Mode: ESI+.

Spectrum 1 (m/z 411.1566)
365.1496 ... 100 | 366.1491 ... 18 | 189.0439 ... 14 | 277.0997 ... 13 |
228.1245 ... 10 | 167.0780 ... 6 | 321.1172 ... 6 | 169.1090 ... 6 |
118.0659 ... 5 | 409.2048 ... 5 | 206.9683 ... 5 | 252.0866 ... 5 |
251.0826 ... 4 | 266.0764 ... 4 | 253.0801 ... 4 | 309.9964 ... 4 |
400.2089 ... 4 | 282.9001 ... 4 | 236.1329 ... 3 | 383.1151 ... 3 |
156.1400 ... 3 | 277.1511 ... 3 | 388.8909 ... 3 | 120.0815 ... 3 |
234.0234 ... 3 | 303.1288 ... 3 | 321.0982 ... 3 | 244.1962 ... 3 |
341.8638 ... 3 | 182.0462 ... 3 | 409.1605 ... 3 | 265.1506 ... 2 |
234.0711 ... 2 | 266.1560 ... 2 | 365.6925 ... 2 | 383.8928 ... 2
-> Tentative formulas, best first: C22H23N2O6+ (79% of fragment height); C19H27N2O6S+ (79% of fragment height). The first would be C22H22N2O6 as [M+H]+. Assuming C22H23N2O6+: assigned ions: 365.1496 C21H21N2O4+, 277.0997 C17H13N2O2+, 252.0866 C12H14NO5+, 251.0826 C15H11N2O2+, 118.0659 C8H8N+. Losses from the precursor: CH2O2 to 365.1496. Eluted at 140 s.

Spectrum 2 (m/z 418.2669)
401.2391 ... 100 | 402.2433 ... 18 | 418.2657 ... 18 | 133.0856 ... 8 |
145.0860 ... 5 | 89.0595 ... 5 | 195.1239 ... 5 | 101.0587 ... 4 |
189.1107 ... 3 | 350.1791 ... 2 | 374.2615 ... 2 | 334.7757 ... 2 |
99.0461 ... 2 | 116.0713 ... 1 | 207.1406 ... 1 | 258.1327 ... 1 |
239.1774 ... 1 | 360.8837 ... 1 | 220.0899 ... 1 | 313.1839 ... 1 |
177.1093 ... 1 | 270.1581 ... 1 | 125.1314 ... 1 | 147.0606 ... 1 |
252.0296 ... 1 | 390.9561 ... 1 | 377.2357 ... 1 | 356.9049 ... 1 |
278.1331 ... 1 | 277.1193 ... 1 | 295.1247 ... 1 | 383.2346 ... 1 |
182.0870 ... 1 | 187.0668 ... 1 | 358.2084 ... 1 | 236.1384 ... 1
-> Likely formula C17H36O10 ([M+NH4]+, ion C17H40NO10+). Likely class: Glycerolipids. Estimated probability 0.84. Eluted at 140 s.
Structure candidates for C17H36O10 [M+NH4]+, most likely first: OCCOCCOCCOCCOCC(O)COCCOCCOCCO (in silico) 0.06; OCCOCCOCCOCCOCCOCC(O)COCCOCCO (in silico) 0.05; not listed 0.89
Peak formulas, by exact mass: m/z 89.0595 C4H9O2+; m/z 133.0856 C6H13O3+; m/z 145.0860 C7H13O3+; m/z 195.1239 C8H19O5+; m/z 401.2391 C17H37O10+ loss of NH3; m/z 418.2657 C17H40NO10+ (precursor)

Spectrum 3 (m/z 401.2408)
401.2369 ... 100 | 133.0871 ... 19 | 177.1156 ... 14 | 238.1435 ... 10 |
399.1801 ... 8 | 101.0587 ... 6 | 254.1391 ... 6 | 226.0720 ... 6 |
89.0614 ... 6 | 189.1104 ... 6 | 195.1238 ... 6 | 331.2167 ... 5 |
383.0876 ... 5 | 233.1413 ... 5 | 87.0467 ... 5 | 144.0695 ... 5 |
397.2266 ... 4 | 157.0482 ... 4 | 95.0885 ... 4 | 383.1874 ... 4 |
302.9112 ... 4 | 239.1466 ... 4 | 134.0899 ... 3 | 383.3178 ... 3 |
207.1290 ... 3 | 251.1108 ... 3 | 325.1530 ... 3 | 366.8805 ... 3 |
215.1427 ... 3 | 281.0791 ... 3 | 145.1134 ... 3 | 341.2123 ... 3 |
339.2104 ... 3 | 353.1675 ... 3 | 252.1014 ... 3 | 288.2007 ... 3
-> Composition C17H37O10+; not identified further. A better scan would help confirm this. Eluted at 141 s.

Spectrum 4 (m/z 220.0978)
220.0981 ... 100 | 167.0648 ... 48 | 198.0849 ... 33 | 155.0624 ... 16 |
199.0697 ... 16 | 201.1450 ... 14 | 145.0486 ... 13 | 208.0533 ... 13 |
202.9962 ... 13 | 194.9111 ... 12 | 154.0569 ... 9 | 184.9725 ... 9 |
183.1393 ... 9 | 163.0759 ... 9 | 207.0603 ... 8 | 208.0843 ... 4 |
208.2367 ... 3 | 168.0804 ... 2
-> Ion formula probably C12H14NO3+. A better scan would help confirm this. Some main peaks are unassigned, so the spectrum may be mixed. Eluted at 143 s.

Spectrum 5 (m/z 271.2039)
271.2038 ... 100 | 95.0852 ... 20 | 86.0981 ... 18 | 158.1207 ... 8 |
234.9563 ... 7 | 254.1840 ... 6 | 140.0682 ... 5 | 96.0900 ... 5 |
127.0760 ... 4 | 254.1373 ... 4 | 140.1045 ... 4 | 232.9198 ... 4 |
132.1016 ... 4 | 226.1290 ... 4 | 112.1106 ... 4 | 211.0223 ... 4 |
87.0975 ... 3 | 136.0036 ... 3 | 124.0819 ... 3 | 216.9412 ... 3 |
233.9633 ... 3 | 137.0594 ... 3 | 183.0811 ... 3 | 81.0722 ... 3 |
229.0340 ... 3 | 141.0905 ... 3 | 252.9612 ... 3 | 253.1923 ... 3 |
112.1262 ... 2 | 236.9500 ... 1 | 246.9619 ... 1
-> Composition C14H27N2O3+; not identified further. A better scan would help confirm this. Eluted at 144 s.

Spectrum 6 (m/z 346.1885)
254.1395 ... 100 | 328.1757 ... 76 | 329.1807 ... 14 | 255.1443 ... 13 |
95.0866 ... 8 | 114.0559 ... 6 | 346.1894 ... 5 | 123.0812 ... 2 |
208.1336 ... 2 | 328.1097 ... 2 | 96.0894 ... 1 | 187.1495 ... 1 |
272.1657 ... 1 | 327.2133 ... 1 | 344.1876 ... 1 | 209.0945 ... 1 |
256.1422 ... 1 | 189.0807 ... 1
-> Tentative formulas, best first: C16H28NO7+ (84% of fragment height). The first would be C16H27NO7 as [M+H]+. Assuming C16H28NO7+: assigned ions: 328.1757 C16H26NO6+, 254.1395 C13H20NO4+, 114.0559 C5H8NO2+, 95.0866 C7H11+. Losses from the precursor: H2O to 328.1757. Eluted at 148 s.

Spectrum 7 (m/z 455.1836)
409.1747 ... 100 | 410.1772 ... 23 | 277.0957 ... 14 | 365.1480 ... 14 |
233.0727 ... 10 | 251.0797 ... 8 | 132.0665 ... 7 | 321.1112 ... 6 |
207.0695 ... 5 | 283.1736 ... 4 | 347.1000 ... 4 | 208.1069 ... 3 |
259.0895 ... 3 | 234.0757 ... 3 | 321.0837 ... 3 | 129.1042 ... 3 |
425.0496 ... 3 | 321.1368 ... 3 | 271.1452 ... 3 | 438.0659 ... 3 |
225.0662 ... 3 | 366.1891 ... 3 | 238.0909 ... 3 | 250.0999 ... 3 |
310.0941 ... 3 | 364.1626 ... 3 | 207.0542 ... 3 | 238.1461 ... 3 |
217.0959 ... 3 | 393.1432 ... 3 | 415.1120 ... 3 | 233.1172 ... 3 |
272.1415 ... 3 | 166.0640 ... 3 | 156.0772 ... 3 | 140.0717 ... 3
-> Likely metal adduct ion. Estimated probability 0.50. Eluted at 149 s.

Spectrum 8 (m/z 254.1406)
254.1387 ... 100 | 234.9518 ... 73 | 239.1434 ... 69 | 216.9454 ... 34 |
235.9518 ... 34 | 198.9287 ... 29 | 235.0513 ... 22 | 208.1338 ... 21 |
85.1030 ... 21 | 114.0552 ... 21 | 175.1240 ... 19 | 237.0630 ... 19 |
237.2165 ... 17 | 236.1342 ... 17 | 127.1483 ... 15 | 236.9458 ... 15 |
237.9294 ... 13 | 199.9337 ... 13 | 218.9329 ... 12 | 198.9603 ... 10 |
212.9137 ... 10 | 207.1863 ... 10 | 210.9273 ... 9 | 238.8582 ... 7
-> Ion formula probably C13H20NO4+. A better scan would help confirm this. Some main peaks are unassigned, so the spectrum may be mixed. Eluted at 150 s.

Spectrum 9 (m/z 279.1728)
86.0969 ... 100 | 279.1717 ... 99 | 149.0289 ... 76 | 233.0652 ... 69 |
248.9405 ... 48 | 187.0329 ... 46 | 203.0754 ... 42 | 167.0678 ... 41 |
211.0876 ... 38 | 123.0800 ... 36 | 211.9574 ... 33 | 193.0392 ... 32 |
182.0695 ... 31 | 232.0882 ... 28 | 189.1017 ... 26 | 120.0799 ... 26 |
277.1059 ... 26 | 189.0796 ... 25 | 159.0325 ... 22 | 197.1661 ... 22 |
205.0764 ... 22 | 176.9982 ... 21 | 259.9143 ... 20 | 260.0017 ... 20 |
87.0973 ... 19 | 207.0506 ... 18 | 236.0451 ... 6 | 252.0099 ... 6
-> Ion formula probably C15H23N2O3+. A better scan would help confirm this. Eluted at 152 s.

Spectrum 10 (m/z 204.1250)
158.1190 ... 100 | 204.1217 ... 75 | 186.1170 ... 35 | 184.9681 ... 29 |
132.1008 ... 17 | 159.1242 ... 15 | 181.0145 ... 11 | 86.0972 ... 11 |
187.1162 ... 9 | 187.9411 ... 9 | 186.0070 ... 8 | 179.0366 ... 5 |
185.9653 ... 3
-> Composition C9H18NO4+; not identified further. Likely class: Carboxylic acids and derivatives. A better scan would help confirm this. Estimated probability 0.96. Eluted at 157 s.
Peak formulas, by exact mass: m/z 86.0972 C5H12N+; m/z 132.1008 C6H14NO2+ loss of C3H4O2; m/z 158.1190 C8H16NO2+ loss of CH2O2; m/z 204.1217 C9H18NO4+ (precursor)

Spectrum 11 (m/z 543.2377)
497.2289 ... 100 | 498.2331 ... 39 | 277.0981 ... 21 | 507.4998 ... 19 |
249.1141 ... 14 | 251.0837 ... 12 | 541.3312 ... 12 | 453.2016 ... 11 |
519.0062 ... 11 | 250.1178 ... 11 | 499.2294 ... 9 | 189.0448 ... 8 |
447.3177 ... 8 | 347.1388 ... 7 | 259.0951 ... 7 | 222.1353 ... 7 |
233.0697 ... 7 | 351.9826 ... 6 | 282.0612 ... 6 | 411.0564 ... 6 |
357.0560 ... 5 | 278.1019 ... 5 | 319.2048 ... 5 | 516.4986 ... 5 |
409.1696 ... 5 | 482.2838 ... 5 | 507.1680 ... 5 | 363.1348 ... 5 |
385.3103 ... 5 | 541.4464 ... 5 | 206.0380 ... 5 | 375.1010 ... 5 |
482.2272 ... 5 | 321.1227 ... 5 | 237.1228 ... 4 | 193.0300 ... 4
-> Tentative formulas, best first: C28H35N2O9+ (74% of fragment height); C25H39N2O9S+ (74% of fragment height). Losses from the precursor: CH2O2 to 497.2289. Eluted at 163 s.

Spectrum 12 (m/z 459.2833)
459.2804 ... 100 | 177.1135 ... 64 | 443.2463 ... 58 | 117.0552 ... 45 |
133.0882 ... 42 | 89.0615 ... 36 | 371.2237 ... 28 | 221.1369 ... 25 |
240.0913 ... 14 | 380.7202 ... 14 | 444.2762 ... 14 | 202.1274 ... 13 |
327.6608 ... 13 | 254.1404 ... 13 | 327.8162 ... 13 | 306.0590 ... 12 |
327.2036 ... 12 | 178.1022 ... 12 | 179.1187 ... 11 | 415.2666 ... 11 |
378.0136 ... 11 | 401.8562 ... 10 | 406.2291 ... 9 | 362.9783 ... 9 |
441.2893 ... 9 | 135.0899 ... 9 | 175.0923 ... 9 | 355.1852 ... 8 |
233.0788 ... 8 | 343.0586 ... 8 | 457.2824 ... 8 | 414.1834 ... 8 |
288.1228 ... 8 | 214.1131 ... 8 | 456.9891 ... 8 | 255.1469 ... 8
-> [M+H]+ of C20H42O11, probably decaethylene glycol, OCCOCCOCCOCCOCCOCCOCCOCCOCCOCCO. Eluted at 164 s.

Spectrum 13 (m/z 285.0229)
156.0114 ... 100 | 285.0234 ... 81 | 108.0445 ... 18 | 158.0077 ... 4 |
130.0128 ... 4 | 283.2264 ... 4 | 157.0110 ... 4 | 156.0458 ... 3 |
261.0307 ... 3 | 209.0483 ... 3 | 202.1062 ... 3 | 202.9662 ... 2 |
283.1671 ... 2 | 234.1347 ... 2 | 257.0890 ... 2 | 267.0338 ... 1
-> [M+H]+ of C10H9ClN4O2S, probably Sulfachloropyridazine, Nc1ccc(S(=O)(=O)Nc2ccc(Cl)nn2)cc1. Likely class: Benzene and substituted derivatives. Estimated probability 0.88. Eluted at 164 s.
Structure candidates for C10H9ClN4O2S [M+H]+, most likely first: Sulfachloropyridazine, Nc1ccc(S(=O)(=O)Nc2ccc(Cl)nn2)cc1 0.88; Sulfaclozine, Nc1ccc(S(=O)(=O)Nc2cncc(Cl)n2)cc1 0.04; not listed 0.08
Peak formulas, by exact mass: m/z 108.0445 C6H6NO+; m/z 156.0114 C6H6NO2S+ (*S(=O)(=O)c1ccc(N)cc1); m/z 285.0234 C10H10ClN4O2S+ (precursor)

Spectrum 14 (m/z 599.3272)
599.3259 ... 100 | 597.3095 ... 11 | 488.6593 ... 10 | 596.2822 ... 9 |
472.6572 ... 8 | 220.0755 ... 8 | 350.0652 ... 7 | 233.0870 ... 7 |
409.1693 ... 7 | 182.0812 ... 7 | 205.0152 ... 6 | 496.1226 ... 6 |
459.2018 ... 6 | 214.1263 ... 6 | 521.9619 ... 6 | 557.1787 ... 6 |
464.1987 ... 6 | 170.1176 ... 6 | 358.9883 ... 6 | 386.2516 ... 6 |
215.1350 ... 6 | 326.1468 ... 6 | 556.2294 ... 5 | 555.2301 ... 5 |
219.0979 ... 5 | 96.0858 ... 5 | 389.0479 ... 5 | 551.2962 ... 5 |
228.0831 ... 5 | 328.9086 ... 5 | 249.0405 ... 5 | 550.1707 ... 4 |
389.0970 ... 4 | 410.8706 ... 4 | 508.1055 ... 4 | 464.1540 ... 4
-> Ion formula probably C25H52NaO14+. This ion alone may not settle the call. Eluted at 166 s.

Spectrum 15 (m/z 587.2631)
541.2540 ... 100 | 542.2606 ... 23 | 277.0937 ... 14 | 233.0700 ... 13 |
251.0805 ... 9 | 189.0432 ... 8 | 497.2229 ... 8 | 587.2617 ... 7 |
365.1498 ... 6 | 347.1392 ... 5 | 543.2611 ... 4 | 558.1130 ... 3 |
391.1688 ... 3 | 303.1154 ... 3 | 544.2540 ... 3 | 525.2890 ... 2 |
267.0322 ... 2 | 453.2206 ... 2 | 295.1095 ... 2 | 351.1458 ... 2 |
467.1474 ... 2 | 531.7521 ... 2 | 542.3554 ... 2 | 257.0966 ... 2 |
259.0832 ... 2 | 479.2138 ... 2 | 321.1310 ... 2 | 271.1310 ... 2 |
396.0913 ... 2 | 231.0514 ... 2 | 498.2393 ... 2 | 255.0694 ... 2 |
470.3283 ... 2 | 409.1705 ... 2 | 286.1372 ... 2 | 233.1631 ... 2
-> Tentative formulas, best first: C30H39N2O10+ (91% of fragment height). Losses from the precursor: CH2O2 to 541.2540. Eluted at 167 s.

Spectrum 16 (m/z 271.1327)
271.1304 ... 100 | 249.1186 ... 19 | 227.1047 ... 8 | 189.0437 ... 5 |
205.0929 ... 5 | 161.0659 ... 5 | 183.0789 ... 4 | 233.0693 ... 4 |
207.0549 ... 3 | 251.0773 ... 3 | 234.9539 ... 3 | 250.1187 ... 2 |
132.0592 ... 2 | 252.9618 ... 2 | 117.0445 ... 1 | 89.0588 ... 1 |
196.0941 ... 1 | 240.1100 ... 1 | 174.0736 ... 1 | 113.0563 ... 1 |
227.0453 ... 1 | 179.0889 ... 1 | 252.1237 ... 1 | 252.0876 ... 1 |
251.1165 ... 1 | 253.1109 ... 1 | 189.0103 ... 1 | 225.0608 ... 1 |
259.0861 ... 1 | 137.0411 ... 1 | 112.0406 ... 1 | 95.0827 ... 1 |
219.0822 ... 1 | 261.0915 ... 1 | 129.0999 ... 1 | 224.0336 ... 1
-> Reads as calcium adduct ion (CaC11H23N2O3+). Estimated probability 0.57. Eluted at 168 s.

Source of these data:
Organism or sample type: Homo sapiens
Instrument: maXis
Run details: method: C18 reverse phase, ESI positive, maXis; extract: ethanol-water 1:1; material: facial skin swab; clinical group: healthy
Project: Shiseido skin samples
Repository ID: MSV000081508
